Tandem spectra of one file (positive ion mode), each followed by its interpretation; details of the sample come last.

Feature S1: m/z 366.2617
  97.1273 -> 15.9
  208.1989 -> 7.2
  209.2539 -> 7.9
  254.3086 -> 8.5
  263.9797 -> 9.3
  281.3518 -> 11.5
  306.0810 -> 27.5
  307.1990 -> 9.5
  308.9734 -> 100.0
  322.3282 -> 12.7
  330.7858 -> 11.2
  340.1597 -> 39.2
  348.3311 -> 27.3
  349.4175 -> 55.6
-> Ion formula probably C21H36NO4+. Some main peaks are unassigned, so the spectrum may be mixed. Retention 80.4 min.

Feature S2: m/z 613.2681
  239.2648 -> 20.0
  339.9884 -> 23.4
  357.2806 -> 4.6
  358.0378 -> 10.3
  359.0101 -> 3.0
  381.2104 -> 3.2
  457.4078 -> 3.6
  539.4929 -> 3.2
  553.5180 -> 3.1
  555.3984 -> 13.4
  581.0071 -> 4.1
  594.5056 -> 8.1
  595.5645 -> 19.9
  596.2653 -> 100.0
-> Candidate ion formulas, none certain: C27H49O11S2+, score 0.10; C26H45O16+, score 0.10. Retention 82.1 min.

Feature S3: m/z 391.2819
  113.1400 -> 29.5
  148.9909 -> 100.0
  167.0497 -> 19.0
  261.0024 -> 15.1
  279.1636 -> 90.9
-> Ion formula probably C24H39O4+. Some main peaks are unassigned, so the spectrum may be mixed. Retention 82.8 min.

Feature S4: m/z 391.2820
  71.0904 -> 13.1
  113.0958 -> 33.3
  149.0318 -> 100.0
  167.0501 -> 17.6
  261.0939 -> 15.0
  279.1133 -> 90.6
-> Ion formula probably C24H39O4+. Some main peaks are unassigned, so the spectrum may be mixed. Retention 83.9 min.

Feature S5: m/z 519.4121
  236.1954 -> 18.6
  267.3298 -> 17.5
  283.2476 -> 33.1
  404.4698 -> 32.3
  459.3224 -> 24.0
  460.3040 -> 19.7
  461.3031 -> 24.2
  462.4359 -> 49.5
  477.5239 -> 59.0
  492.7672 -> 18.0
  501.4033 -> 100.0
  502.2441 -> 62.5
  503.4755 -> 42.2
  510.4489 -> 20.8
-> Ion formula probably C31H55N2O4+. Some main peaks are unassigned, so the spectrum may be mixed. Retention 84.1 min.

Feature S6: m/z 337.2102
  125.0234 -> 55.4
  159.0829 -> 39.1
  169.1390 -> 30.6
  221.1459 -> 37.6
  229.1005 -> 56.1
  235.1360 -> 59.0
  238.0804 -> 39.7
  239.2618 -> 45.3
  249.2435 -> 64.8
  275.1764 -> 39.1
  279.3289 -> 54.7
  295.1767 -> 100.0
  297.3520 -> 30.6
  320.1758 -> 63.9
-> Ion formula probably C18H29N2O4+. Some main peaks are unassigned, so the spectrum may be mixed. Retention 85.5 min.

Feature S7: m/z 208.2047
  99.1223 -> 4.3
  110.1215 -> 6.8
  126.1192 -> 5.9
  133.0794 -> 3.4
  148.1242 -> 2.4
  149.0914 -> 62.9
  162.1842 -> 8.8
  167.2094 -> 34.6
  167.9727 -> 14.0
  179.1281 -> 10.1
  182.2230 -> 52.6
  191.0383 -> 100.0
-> Ion formula probably C14H26N+. Some main peaks are unassigned, so the spectrum may be mixed. Retention 87.2 min.

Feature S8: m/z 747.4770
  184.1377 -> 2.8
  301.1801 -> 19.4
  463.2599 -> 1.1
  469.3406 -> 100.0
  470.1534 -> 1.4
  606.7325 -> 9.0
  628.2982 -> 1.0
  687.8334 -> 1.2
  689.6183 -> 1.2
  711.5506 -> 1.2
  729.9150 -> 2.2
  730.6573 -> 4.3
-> Candidate ion formulas, none certain: C39H72O11P+, score 0.14. Retention 87.6 min.

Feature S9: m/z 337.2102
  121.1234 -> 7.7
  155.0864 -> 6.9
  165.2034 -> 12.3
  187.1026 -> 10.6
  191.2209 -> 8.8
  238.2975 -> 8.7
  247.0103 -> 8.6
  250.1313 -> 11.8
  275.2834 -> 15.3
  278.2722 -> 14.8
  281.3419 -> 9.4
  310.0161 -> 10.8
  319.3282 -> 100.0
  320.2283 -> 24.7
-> Ion formula probably C18H29N2O4+. A better scan would help confirm this. Some main peaks are unassigned, so the spectrum may be mixed. Retention 87.7 min.

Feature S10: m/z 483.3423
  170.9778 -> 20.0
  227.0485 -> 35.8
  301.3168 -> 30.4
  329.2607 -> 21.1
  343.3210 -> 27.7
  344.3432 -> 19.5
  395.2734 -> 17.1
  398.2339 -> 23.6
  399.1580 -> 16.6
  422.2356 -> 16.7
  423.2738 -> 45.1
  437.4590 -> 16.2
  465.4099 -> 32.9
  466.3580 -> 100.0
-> Ion formula probably C29H48NaO4+. Retention 87.7 min.

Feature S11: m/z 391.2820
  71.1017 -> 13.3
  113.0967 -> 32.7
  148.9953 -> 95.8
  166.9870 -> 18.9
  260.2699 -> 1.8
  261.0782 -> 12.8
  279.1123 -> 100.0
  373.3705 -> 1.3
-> Ion formula probably C24H39O4+. A better scan would help confirm this. Some main peaks are unassigned, so the spectrum may be mixed. Retention 88.2 min.

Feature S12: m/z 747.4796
  184.1660 -> 2.8
  301.1064 -> 16.6 C17H17O5+
  465.2217 -> 1.2
  469.3855 -> 100.0
  605.7111 -> 1.3
  606.7674 -> 5.0
  648.6792 -> 1.3
  662.5825 -> 1.2
  704.5881 -> 2.0
  712.5762 -> 1.7
  729.8702 -> 2.1
  730.6490 -> 4.2
  738.9677 -> 1.9
  739.5688 -> 1.1
-> Ion formula probably C44H68NaO8+. A better scan would help confirm this. Retention 88.7 min.

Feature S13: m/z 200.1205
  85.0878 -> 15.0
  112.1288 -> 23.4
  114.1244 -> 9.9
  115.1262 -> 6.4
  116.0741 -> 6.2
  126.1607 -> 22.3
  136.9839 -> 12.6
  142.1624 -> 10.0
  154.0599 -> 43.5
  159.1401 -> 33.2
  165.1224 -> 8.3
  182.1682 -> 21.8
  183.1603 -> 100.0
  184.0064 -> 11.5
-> No confident match or formula. Retention 89.4 min.

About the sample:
Source: Homo sapiens
MS platform: LTQ Orbitrap Velos
Study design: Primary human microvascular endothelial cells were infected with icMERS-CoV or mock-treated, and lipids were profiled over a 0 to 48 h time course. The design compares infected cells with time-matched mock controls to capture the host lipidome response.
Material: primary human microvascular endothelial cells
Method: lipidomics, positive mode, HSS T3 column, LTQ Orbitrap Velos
Extract: MPLEx chloroform phase (lipids)
Time: 36 h
Treatment: icMERS-CoV infection
Data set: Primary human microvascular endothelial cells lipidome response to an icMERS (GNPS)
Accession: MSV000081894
